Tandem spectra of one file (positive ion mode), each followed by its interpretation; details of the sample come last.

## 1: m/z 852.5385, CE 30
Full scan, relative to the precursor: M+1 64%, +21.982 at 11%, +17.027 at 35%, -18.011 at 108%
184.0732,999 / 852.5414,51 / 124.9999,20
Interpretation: Tentative composition C46H79NO11P+. Observed at 4.6 min.
Peaks:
  852.5414 precursor
  184.0732 C5H15NO4P+

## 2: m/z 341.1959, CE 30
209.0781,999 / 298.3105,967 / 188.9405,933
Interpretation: Tentative composition C18H29O6+. Another ion of the same compound would help confirm this. The spectrum may be mixed. Observed at 4.6 min.

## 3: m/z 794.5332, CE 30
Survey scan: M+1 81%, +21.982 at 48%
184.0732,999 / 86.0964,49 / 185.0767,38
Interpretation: Probably PC 36:6;O, C44H76NO9P, as [M+H]+. Observed at 4.6 min.
Peaks:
  184.0732 C5H15NO4P+
  86.0964 C5H12N+

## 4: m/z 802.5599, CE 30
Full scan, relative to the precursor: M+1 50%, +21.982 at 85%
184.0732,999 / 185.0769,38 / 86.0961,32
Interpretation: Tentative composition C43H81NO10P+. Observed at 4.6 min.
Peaks:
  184.0732 C5H15NO4P+

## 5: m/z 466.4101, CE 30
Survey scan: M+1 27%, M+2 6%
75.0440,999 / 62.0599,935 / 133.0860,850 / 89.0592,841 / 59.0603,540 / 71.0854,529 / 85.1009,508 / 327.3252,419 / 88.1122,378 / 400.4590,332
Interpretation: Tentative composition C25H56NO6+. The call may need more than this one scan. Observed at 4.6 min.
Peaks:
  85.1009 C6H13+
  75.0440 C3H7O2+
  71.0854 C5H11+

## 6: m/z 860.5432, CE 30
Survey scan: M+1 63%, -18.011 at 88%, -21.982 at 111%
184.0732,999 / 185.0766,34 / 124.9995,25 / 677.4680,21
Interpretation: Tentative composition C46H80NNaO10P+. Another ion of the same compound would help confirm this. Observed at 4.7 min.

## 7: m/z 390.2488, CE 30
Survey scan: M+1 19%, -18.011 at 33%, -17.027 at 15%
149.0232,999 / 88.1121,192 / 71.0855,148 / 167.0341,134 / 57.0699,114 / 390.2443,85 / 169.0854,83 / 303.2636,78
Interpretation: Fragments with one fitting formula: 88.1121 C5H14N+, 71.0855 C5H11+, 57.0699 C4H9+. Formula: undetermined. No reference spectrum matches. Observed at 4.6 min.

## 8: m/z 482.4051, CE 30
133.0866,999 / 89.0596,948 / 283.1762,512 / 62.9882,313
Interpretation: Likely formula C25H52O7 ([M+NH4]+, ion C25H56NO7+). Class: Organooxygen compounds. A better scan would help confirm this. The spectrum may be mixed. Observed at 4.6 min.
Chance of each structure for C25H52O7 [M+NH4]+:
  CCCCCCCCCCCCCOCCOCCOCCOCCOCCOCCO (25%)
  CCCCCCCCCCCC(C)OCCOCCOCCOCCOCCOCCO (in silico) (5%)
  not listed (70%)

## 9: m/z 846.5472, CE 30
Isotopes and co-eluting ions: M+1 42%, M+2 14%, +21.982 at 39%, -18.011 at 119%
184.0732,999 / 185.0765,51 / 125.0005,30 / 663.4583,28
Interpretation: Tentative composition C44H81NO12P+. Observed at 4.6 min.
Peaks:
  184.0732 C5H15NO4P+

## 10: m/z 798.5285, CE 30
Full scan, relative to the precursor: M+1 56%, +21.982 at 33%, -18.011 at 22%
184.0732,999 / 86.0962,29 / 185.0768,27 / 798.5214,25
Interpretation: Tentative composition C43H77NO10P+. Class: Glycerophospholipids. Observed at 4.6 min.
Peaks:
  798.5214 precursor
  184.0732 C5H15NO4P+

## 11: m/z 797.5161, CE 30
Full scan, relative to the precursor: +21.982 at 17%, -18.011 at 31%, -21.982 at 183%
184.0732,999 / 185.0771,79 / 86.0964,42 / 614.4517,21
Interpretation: Tentatively the lipid PS 37:5 (C43H74NO10P, [M+H]+). What was isolated is the M+1 isotope of that ion. Observed at 4.6 min.

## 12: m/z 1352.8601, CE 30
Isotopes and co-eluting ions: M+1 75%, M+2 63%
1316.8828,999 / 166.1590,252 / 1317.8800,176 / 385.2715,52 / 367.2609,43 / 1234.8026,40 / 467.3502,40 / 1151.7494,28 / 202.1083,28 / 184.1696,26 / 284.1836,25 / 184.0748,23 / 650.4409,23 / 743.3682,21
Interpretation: Losses from the precursor: HCl to 1316.8828. Fragments with one fitting formula: 166.1590 C11H20N+. Formula: undetermined. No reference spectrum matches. Observed at 4.6 min.

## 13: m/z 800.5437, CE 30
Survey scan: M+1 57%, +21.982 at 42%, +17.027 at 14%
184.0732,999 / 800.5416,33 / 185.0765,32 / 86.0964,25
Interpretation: Likely formula C43H78NO10P ([M+H]+, ion C43H79NO10P+). Class: Glycerophospholipids. Observed at 4.6 min.
Peaks:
  800.5416 precursor
  184.0732 C5H15NO4P+

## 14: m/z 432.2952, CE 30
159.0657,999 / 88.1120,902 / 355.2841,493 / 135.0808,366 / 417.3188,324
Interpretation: Tentative composition C22H42NO7+. A better scan would help confirm this. The spectrum may be mixed. Observed at 4.6 min.
Peaks:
  355.2841 C21H39O4+ loss of CH3NO3
  159.0657 C7H11O4+
  135.0808 C9H11O+
  88.1120 C5H14N+

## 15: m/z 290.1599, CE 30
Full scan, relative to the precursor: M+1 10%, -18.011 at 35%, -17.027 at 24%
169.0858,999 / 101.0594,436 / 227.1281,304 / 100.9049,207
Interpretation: Tentative composition C13H24NO6+. Observed at 4.6 min.
Chance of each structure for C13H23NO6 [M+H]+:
  diethyl 2-[(2S)-4-methyl-1-nitropentan-2-yl]propanedioate, CCOC(=O)C(C(=O)OCC)C(CC(C)C)C[N+](=O)[O-] (26%)
  not listed (74%)
Peaks:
  227.1281 C12H19O4+ loss of CH5NO2
  169.0858 C9H13O3+
  101.0594 C5H9O2+

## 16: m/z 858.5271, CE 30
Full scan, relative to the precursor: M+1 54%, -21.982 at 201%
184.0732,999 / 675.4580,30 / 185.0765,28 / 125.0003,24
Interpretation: Tentative composition C46H78NNaO10P+. Another ion of the same compound would help confirm this. Observed at 4.7 min.

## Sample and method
Organism: Caenorhabditis elegans
Instrument: Thermo Orbitrap ID-X Tribrid
Method: positive mode lipidomics, C18
Genotype: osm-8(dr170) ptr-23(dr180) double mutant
Time: day 1 adult
Medium: NGM plates with OP50, 51 mM NaCl
Material: whole worms (day 1 adults)
Sample metadata: sample source: C.Elegans tissue
Dataset: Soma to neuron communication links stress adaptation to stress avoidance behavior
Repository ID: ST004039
